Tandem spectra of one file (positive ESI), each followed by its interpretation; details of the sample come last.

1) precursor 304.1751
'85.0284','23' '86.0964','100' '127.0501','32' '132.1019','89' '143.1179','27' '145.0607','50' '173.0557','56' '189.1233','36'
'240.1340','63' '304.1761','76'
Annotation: Likely the lipid CAR 7:1;O2 (C14H25NO6, [M+H]+). This scan alone may not settle the call. Estimated probability 0.77. tR 8.2 min.
Peak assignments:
m/z 85.0284 C4H5O2+
m/z 86.0964 C5H12N+
m/z 132.1019 C6H14NO2+ (C8H12O4 lost)
m/z 304.1761 C14H26NO6+ (precursor)

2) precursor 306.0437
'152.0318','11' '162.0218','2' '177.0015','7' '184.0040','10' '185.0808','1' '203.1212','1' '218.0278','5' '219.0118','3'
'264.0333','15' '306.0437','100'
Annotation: Candidate ion formulas, none certain: C9H17NNaO5S2+, score 0.12. Mass differences fit C2H2O to 264.0333, C5H7NO3 to 177.0015. tR 8.4 min.

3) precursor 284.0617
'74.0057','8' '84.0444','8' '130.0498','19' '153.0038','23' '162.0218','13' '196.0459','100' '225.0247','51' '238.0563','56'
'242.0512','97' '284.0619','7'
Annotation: Candidate ion formulas, none certain: C9H18NO5S2+, score 0.32. Mass differences fit C2H2O to 242.0512, CH2O2 to 238.0563. Low-mass fragments fit 84.0444 C4H6NO+. tR 8.4 min.

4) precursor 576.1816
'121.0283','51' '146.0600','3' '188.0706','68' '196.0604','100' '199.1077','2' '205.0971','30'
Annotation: Candidate ion formulas, none certain: C26H30N3O12+, score 0.44. tR 8.3 min.

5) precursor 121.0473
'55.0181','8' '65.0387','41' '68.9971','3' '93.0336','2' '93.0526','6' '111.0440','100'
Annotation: Tentative composition C7H6NO+. The selected precursor is its M+1 isotope peak. tR 8.4 min.

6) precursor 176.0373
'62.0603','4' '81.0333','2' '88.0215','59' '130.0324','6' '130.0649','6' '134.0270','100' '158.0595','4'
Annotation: [M+H]+ of C6H9NO3S, probably CC(=O)N1CSCC1C(=O)O. Class: Carboxylic acids and derivatives. Estimated probability 0.78. tR 8.3 min.
Peak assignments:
m/z 62.0603 C2H8NO+ (C4H2O2S lost)
m/z 88.0215 C3H6NS+ (C3H4O3 lost)
m/z 130.0324 C5H8NOS+ (CH2O2 lost)
m/z 134.0270 C4H8NO2S+ (C2H2O lost)
Structure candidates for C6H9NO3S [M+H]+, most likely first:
CC(=O)N1CSCC1C(=O)O, p=0.78
none of these, p=0.22

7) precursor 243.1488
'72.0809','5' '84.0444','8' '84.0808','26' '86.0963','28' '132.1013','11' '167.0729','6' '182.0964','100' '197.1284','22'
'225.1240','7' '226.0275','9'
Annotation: C15H19N2O+; most likely C15H18N2O as [M+H]+. No structure assigned. Estimated probability 0.84. tR 8.4 min.
Peak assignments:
m/z 72.0809 C4H10N+ (C11H9NO lost)
m/z 84.0444 C4H6NO+ (C11H13N lost)
m/z 84.0808 C5H10N+ (C10H9NO lost)
m/z 86.0963 C5H12N+ (C10H7NO lost)
m/z 182.0964 C13H12N+ (C2H7NO lost)

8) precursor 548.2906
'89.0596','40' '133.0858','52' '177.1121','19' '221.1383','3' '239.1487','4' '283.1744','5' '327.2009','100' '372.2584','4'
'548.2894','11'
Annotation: Candidate ion formulas, none certain: C22H46NO14+, score 0.72. If right, neutral C22H42O14, [M+NH4]+. Assuming C22H46NO14+: fragments: 327.2009 C14H31O8+, 283.1744 C12H27O7+, 239.1487 C10H23O6+, 177.1121 C8H17O4+, 133.0858 C6H13O3+, 89.0596 C4H9O2+. tR 8.5 min.

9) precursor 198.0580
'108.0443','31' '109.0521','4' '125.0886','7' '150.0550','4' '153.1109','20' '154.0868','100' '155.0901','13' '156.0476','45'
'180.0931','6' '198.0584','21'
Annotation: C9H12NO2S+; most likely C9H11NO2S as [M+H]+. No structure assigned. Estimated probability 0.70. tR 8.3 min.
Peak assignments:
m/z 108.0443 C6H6NO+ (C3H6OS lost)
m/z 154.0868 C8H12NO2+ (CS lost)
m/z 156.0476 C7H10NOS+ (C2H2O lost)
m/z 198.0584 C9H12NO2S+ (precursor)

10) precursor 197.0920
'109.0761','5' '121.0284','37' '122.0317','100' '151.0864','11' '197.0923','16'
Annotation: The ion is C9H13N2O3+. Some main peaks are unassigned, so the spectrum may be mixed. tR 8.4 min.

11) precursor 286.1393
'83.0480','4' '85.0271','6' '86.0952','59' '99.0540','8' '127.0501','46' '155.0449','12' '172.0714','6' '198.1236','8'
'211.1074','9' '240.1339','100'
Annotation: C12H20N3O5+; most likely C12H19N3O5 as [M+H]+. No structure assigned. Estimated probability 0.72. tR 8.5 min.
Peak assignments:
m/z 127.0501 C5H7N2O2+ (C7H13NO3 lost)
m/z 155.0449 C6H7N2O3+ (C6H13NO2 lost)
m/z 172.0714 C6H10N3O3+ (C6H10O2 lost)
m/z 198.1236 C9H16N3O2+ (C3H4O3 lost)
m/z 211.1074 C10H15N2O3+ (C2H5NO2 lost)
m/z 240.1339 C11H18N3O3+ (CH2O2 lost)

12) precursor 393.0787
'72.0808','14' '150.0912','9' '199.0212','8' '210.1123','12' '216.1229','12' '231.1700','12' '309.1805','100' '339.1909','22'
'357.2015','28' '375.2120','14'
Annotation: Low-mass fragments fit 150.0912 C9H12NO+, 72.0808 C4H10N+. tR 8.4 min.

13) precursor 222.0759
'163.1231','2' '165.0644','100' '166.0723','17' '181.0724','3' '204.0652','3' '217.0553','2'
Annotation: Tentative composition C11H12NO4+. Another ion of the same compound would help confirm this. Some main peaks are unassigned, so the spectrum may be mixed. tR 8.4 min.

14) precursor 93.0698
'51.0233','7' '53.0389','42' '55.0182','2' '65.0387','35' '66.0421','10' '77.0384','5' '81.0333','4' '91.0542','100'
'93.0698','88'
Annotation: The ion is C7H9+. tR 8.4 min.

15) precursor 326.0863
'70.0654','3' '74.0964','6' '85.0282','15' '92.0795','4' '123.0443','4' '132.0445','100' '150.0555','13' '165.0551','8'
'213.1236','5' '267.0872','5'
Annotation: Tentative composition C14H16NO8+. Estimated probability 0.64. tR 8.3 min.
Peak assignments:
m/z 85.0282 C4H5O2+
m/z 123.0443 C7H7O2+
m/z 132.0445 C8H6NO+ (C6H10O7 lost)
m/z 150.0555 C8H8NO2+ (C6H8O6 lost)
m/z 165.0551 C9H9O3+ (C5H7NO5 lost)

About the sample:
Species: Homo sapiens
Method: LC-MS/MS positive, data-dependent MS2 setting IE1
Treatment: nonsmokers
Material: urine
Project: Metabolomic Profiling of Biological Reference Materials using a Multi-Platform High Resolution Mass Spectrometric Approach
